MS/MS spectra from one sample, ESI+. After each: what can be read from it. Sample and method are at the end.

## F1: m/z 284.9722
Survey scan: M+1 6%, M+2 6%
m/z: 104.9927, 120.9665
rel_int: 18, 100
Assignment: Likely inorganic or metal-containing ion. Estimated probability 0.80. tR 726 s. CE 30.

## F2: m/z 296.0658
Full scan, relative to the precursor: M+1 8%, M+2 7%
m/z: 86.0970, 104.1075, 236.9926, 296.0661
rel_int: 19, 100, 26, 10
ann: C5H12N+, C5H14NO+ choline, C5H11KO6P+ (*CCOP(=O)([O-])OCC(O)CO), C8H20KNO6P+ precursor
Assignment: Likely Glycero-3-phosphocholine, C[N+](C)(C)CCOP(=O)([O-])OCC(O)CO (C8H20NO6P, [M+K]+). Estimated probability 0.87. tR 726 s. CE 30.
Chance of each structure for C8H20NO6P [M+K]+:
Glycero-3-phosphocholine, C[N+](C)(C)CCOP(=O)([O-])OCC(O)CO, p=0.87
none of these, p=0.13

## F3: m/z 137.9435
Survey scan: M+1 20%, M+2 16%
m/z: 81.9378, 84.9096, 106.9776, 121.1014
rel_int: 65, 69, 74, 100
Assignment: Likely inorganic or metal-containing ion. Estimated probability 0.65. tR 718 s. CE 30.

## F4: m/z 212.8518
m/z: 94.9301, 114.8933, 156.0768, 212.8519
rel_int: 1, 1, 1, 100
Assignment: Likely inorganic or metal-containing ion. A better scan would help confirm this. Estimated probability 0.78. tR 716 s. CE 30.

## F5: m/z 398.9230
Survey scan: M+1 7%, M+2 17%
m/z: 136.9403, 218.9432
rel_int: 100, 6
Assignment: Likely inorganic or metal-containing ion. Estimated probability 0.80. tR 724 s. CE 30.

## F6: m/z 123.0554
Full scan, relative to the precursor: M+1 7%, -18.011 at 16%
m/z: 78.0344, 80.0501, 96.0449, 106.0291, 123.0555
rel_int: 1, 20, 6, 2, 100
ann: C5H4N+ (CH3NO lost), C5H6N+ (HNCO lost), C5H6NO+ (HCN lost), C6H4NO+ (NH3 lost), C6H7N2O+ precursor
Assignment: [M+H]+ of C6H6N2O; best candidate, uncertain: Nicotinamide, NC(=O)c1cccnc1. Estimated probability 0.64. tR 717 s. CE 30.
Chance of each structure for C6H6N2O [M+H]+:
Nicotinamide, NC(=O)c1cccnc1, p=0.64
none of these, p=0.36

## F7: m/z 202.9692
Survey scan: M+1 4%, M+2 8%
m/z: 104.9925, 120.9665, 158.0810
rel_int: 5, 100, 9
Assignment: Probably not a sample metabolite as such: salt cluster ion, C2H6O6PNa2+. Estimated probability 0.96. tR 725 s. CE 30.

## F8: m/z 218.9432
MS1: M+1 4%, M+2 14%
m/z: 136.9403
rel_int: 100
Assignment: Probably not a sample metabolite as such: salt cluster ion, C4H6O4NaK2+. Estimated probability 0.97. tR 715 s. CE 30.

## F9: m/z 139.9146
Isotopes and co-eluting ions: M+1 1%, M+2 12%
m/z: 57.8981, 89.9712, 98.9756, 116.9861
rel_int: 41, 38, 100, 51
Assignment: Likely inorganic or metal-containing ion. Estimated probability 0.65. tR 719 s. CE 30.

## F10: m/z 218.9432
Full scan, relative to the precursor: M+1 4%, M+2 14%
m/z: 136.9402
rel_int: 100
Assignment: Probably not a sample metabolite as such: salt cluster ion, C2H6O6PNaK+. Estimated probability 0.97. tR 719 s. CE 30.

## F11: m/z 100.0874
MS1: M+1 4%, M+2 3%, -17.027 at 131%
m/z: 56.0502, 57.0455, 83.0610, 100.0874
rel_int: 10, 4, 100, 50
ann: C3H6N+ (CH4N2 lost), C2H5N2+ (C2H5N lost), C4H7N2+ (NH3 lost), C4H10N3+ precursor
Assignment: Ion C4H10N3+, likely [M+H]+ of C4H9N3; structure open. Estimated probability 0.80. tR 715 s. CE 30.

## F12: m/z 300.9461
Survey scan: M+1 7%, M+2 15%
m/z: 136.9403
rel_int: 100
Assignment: Probably not a sample metabolite as such: salt cluster ion, C6H9O6Na2K2+. Estimated probability 0.97. tR 723 s. CE 30.

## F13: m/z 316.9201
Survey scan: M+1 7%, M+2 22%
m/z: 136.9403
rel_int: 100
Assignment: Likely inorganic or metal-containing ion. Estimated probability 0.80. tR 717 s. CE 30.

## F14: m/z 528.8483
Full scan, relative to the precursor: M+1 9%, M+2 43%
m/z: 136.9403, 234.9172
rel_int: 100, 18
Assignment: Likely inorganic or metal-containing ion. A better scan would help confirm this. Estimated probability 0.78. tR 719 s. CE 30.

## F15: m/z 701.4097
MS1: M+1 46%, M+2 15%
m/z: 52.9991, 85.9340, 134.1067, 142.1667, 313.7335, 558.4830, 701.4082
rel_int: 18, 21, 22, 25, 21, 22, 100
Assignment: Best ion formula, uncertain: C42H63KO4P+. Another ion of the same compound would help confirm this. tR 717 s. CE 30.

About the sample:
Species: Mus musculus
Mass spectrometer: Thermo Q Exactive HF-X Orbitrap
Sample metadata: method: HILIC positive mode; genotype: wild type; material: Liver; treatment: fed (control); extract: acetonitrile/methanol/water 4/4/2; chromatography: HILIC; Merck ZIC-HILIC (2.1x100 mm, 3.5 μm)
Project: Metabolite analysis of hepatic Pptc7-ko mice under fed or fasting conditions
